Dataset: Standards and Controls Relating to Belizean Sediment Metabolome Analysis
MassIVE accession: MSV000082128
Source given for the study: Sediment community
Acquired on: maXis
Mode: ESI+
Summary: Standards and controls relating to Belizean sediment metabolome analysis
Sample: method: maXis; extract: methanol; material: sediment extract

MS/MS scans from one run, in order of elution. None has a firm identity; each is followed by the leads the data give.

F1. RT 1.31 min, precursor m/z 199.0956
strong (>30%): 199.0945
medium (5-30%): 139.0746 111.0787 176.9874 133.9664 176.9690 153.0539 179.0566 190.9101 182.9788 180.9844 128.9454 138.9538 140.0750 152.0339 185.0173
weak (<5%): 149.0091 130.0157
Best ion formula, uncertain: C10H15O4+. This scan alone may not settle the call.

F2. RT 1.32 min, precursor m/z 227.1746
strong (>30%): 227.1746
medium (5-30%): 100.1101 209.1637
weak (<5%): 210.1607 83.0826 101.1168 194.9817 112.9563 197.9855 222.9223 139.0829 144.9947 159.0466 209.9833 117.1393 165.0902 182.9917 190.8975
Composition C12H23N2O2+; not identified further. This scan alone may not settle the call.

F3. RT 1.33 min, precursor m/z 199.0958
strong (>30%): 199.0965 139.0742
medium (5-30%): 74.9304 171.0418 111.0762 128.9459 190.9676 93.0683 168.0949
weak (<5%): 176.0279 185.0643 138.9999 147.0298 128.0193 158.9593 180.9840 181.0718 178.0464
Ion C10H15O4+, likely [M+H]+ of C10H14O4; structure open. (p = 0.71).
Possible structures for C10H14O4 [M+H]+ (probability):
- (2-methyl-7-oxo-6-oxabicyclo[3.2.1]octan-4-yl) acetate, CC(=O)OC1CC(C)C2CC1OC2=O (14%)
- 3,4-diacetylhexane-2,5-dione, CC(=O)C(C(C)=O)C(C(C)=O)C(C)=O (7%)
- 2,7-dioxatricyclo[4.3.1.03,8]decan-5-yl acetate, CC(=O)OC1CC2OC3CC1OC2C3 (7%)
- other (72%)
Fragment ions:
- 93.0683 C7H9+
- 139.0742 C8H11O2+ loss of C2H4O2
- 199.0965 C10H15O4+ (precursor)

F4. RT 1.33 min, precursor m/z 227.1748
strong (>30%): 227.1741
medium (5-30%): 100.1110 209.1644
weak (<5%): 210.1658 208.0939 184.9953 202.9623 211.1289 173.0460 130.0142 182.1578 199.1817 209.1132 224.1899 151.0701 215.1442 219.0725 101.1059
Ion C12H23N2O2+, likely [M+H]+ of C12H22N2O2; structure open. This scan alone may not settle the call. (p = 0.78).
Fragment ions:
- 100.1110 C6H14N+
- 209.1644 C12H21N2O+ loss of H2O
- 227.1741 C12H23N2O2+ (precursor)

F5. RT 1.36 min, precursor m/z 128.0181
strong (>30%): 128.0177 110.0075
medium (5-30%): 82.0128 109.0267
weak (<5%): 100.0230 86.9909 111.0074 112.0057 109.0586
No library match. Formula: undetermined. Mass differences fit H2O to 110.0075, CO to 100.0230, CH2O2 to 82.0128.

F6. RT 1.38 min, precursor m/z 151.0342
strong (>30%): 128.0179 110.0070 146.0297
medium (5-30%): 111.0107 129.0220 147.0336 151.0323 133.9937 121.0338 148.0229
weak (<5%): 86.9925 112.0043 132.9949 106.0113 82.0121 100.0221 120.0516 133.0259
Likely magnesium adduct ion: MgC5H7N2O2+. (p = 0.56)

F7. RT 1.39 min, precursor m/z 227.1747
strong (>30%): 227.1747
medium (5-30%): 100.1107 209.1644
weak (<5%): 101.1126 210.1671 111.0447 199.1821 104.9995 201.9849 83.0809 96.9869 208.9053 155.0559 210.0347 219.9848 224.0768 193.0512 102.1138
Ion C12H23N2O2+, likely [M+H]+ of C12H22N2O2; structure open. This scan alone may not settle the call. (p = 0.81).
Possible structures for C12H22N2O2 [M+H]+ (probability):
- 1,8-diazacyclotetradecane-2,7-dione, O=C1CCCCC(=O)NCCCCCCN1 (39%)
- other (61%)
Fragment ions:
- 100.1107 C6H14N+
- 227.1747 C12H23N2O2+ (precursor)

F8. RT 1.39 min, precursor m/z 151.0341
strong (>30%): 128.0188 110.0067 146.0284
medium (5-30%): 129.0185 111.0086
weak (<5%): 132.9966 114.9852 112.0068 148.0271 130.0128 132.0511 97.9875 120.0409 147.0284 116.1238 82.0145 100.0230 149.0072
Likely magnesium adduct ion: MgC5H7N2O2+. (p = 0.56)
